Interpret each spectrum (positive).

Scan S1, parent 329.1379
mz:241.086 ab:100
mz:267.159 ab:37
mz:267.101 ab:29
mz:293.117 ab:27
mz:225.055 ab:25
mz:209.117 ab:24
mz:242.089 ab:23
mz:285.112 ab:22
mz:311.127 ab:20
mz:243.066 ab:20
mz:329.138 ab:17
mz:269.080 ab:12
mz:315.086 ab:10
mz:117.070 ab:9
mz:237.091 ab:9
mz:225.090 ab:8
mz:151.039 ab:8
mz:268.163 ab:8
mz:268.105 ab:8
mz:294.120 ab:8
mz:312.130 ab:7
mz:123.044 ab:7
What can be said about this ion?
Likely formula C19H20O5 ([M+H]+, ion C19H21O5+). Observed at 2.2 min.
Peak assignments: 117.070 = C9H9+; 123.044 = C7H7O2+; 151.039 = C8H7O3+; 209.117 = C12H17O3+; 225.055 = C14H9O3+; 225.090 = C15H13O2+; 237.091 = C16H13O2+; 241.086 = C15H13O3+; 243.066 = C14H11O4+; 267.101 = C17H15O3+; 269.080 = C16H13O4+; 285.112 = C17H17O4+; 293.117 = C19H17O3+; 311.127 = C19H19O4+; 329.138 = C19H21O5+ (precursor)

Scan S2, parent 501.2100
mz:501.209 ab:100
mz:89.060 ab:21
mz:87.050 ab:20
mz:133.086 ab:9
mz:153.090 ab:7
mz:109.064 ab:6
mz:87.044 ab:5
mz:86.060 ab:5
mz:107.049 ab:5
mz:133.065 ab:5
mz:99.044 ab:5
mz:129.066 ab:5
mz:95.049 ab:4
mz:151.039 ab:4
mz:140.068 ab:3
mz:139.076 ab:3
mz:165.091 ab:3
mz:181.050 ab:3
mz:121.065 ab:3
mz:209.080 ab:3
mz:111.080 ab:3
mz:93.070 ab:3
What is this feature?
Best ion formula, uncertain: C25H34NaO9+. This scan alone may not settle the call. Observed at 2.3 min.
Peak assignments: 87.044 = C4H7O2+; 89.060 = C4H9O2+; 93.070 = C7H9+; 95.049 = C6H7O+; 99.044 = C5H7O2+; 107.049 = C7H7O+; 109.064 = C7H9O+; 111.080 = C7H11O+; 121.065 = C8H9O+; 133.065 = C9H9O+; 133.086 = C6H13O3+; 139.076 = C8H11O2+; 151.039 = C8H7O3+; 165.091 = C10H13O2+; 181.050 = C9H9O4+; 209.080 = C11H13O4+; 501.209 = C25H34NaO9+ (precursor)

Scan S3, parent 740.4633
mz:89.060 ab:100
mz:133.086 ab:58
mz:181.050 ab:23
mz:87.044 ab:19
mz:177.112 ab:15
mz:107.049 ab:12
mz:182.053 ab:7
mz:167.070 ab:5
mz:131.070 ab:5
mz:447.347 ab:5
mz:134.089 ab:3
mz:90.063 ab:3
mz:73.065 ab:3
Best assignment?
[M+NH4]+ of C32H66O17, probably HO-PEG16-OH, OCCOCCOCCOCCOCCOCCOCCOCCOCCOCCOCCOCCOCCOCCOCCOCCO. Observed at 2.2 min.
Peak assignments: 87.044 = C4H7O2+; 89.060 = C4H9O2+ from *CCOCCO; 107.049 = C7H7O+; 131.070 = C6H11O3+; 133.086 = C6H13O3+ from *CCOCCOCCO; 167.070 = C9H11O3+; 177.112 = C8H17O4+ from *CCOCCOCCOCCO; 181.050 = C9H9O4+
Chance of each structure for C32H66O17 [M+NH4]+: HO-PEG16-OH, OCCOCCOCCOCCOCCOCCOCCOCCOCCOCCOCCOCCOCCOCCOCCOCCO (0.81); none of these (0.19)

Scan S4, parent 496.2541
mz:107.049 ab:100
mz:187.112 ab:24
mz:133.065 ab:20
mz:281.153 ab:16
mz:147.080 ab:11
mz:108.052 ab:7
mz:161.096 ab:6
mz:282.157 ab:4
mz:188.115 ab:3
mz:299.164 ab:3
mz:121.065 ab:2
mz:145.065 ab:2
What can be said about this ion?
Tentatively OCC1OC(OC(CCc2ccc(O)cc2)CC(O)CCc2ccc(O)cc2)C(O)C(O)C1O or a related isomer (C25H34O9, [M+NH4]+). Observed at 2.3 min.
Peak assignments: 107.049 = C7H7O+; 133.065 = C9H9O+; 147.080 = C10H11O+; 161.096 = C11H13O+; 187.112 = C13H15O+
Chance of each structure for C25H34O9 [M+NH4]+: OCC1OC(OC(CCc2ccc(O)cc2)CC(O)CCc2ccc(O)cc2)C(O)C(O)C1O (0.52); OCC1OC(OC(CCc2ccc(O)cc2)C(O)CCCc2ccc(O)cc2)C(O)C(O)C1O (0.06); none of these (0.42)

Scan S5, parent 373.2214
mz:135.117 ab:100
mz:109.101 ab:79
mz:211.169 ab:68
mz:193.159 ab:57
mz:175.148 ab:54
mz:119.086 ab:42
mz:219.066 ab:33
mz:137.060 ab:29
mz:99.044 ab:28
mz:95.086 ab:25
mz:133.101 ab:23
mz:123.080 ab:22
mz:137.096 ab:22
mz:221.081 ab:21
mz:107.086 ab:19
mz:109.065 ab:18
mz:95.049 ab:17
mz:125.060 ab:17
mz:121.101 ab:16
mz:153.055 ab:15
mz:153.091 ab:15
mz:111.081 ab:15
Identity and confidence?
Likely formula C19H32O7 ([M+H]+, ion C19H33O7+). Observed at 2.2 min.
Peak assignments: 95.049 = C6H7O+; 95.086 = C7H11+; 99.044 = C5H7O2+; 107.086 = C8H11+; 109.065 = C7H9O+; 109.101 = C8H13+; 111.081 = C7H11O+; 119.086 = C9H11+; 121.101 = C9H13+; 125.060 = C7H9O2+; 133.101 = C10H13+; 135.117 = C10H15+; 137.060 = C8H9O2+; 137.096 = C9H13O+; 153.055 = C8H9O3+; 153.091 = C9H13O2+; 175.148 = C13H19+; 193.159 = C13H21O+; 211.169 = C13H23O2+
Chance of each structure for C19H32O7 [M+H]+: CC1=CC(=O)CC(C)(C)C1CCC(C)OC1OC(CO)C(O)C(O)C1O (0.12); none of these (0.88)

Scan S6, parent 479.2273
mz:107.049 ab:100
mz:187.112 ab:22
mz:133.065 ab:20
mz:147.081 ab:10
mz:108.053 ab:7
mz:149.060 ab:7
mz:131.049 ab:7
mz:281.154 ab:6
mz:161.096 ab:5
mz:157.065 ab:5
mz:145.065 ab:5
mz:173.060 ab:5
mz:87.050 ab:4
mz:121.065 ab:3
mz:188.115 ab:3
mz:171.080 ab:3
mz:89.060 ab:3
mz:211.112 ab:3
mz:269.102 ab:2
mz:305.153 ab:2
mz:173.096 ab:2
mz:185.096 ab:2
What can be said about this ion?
Tentatively OCC1OC(OC(CCc2ccc(O)cc2)CC(O)CCc2ccc(O)cc2)C(O)C(O)C1O or a related isomer (C25H34O9, [M+H]+). Observed at 2.3 min.
Peak assignments: 107.049 = C7H7O+; 131.049 = C9H7O+; 133.065 = C9H9O+; 145.065 = C10H9O+; 147.081 = C10H11O+; 149.060 = C9H9O2+; 157.065 = C11H9O+; 161.096 = C11H13O+; 173.060 = C11H9O2+; 187.112 = C13H15O+; 281.154 = C19H21O2+
Chance of each structure for C25H34O9 [M+H]+: OCC1OC(OC(CCc2ccc(O)cc2)CC(O)CCc2ccc(O)cc2)C(O)C(O)C1O (0.24); none of these (0.76)

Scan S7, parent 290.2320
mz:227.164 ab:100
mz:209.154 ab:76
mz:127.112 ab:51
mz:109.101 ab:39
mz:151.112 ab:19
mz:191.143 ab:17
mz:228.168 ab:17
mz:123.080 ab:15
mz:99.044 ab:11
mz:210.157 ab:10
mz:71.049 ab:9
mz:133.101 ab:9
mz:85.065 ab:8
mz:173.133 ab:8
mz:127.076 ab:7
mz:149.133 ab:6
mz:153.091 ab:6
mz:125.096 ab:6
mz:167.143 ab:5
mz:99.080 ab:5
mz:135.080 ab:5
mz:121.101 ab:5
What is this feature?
Likely formula C15H28O4 ([M+NH4]+, ion C15H32NO4+). Observed at 2.2 min.
Peak assignments: 71.049 = C4H7O+; 85.065 = C5H9O+; 99.044 = C5H7O2+; 99.080 = C6H11O+; 109.101 = C8H13+; 121.101 = C9H13+; 125.096 = C8H13O+; 127.076 = C7H11O2+; 127.112 = C8H15O+; 133.101 = C10H13+; 135.080 = C9H11O+; 149.133 = C11H17+; 151.112 = C10H15O+; 153.091 = C9H13O2+; 173.133 = C13H17+; 191.143 = C13H19O+; 209.154 = C13H21O2+; 227.164 = C13H23O3+

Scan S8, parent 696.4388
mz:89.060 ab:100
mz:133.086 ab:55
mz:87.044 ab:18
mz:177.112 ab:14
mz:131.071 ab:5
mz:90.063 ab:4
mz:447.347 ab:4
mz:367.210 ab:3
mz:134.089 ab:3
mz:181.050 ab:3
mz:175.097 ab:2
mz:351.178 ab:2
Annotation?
[M+NH4]+ of C30H62O16, probably HO-PEG15-OH, OCCOCCOCCOCCOCCOCCOCCOCCOCCOCCOCCOCCOCCOCCOCCO. Class: Organooxygen compounds. Observed at 2.2 min.
Peak assignments: 87.044 = C4H7O2+; 89.060 = C4H9O2+ from *CCOCCO; 131.071 = C6H11O3+; 133.086 = C6H13O3+ from *CCOCCOCCO; 177.112 = C8H17O4+ from *CCOCCOCCOCCO
Chance of each structure for C30H62O16 [M+NH4]+: HO-PEG15-OH, OCCOCCOCCOCCOCCOCCOCCOCCOCCOCCOCCOCCOCCOCCOCCO (0.89); none of these (0.11)

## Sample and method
Organism or sample type: Homo sapiens
Acquired on: Q Exactive
This injection: material: oral cavity swab; time: day 4; extract: ethanol-water (9:1); method: C18 reverse phase, positive ESI, Q Exactive
